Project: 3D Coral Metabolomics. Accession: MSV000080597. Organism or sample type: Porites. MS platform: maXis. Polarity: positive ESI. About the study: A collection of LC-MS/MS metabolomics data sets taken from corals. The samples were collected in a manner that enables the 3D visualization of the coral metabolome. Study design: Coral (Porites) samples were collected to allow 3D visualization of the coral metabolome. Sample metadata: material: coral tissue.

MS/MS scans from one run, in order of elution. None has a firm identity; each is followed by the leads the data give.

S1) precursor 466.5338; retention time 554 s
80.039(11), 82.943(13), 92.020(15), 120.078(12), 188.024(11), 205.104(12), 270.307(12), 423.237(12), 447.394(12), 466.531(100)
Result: Best ion formula, uncertain: C32H68N+. Much of the strong signal is not assigned to this ion.

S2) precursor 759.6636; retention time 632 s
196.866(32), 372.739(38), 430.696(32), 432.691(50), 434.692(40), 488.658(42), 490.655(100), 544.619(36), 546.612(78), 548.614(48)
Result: No annotation.

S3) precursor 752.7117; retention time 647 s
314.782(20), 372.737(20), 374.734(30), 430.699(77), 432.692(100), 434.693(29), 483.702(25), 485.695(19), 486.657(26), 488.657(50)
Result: Best ion formula, uncertain: C47H94NO5+. Much of the strong signal is not assigned to this ion.

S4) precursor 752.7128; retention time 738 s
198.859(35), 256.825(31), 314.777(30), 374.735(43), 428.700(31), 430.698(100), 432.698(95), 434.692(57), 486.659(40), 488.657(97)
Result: Best ion formula, uncertain: C47H94NO5+. Much of the strong signal is not assigned to this ion.

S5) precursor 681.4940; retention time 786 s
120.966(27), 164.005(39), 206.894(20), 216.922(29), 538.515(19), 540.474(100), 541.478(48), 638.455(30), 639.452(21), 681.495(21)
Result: A weak lead: PE-Cer 34:2;O2, C36H71N2O6P, [M+Na]+.
Assigned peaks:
540.474 = C34H63NNaO2+
638.455 = C34H66NNaO6P+ loss of C2H5N
639.452 = C33H65N2NaO6P+ loss of C3H6
681.495 = C36H71N2NaO6P+ precursor
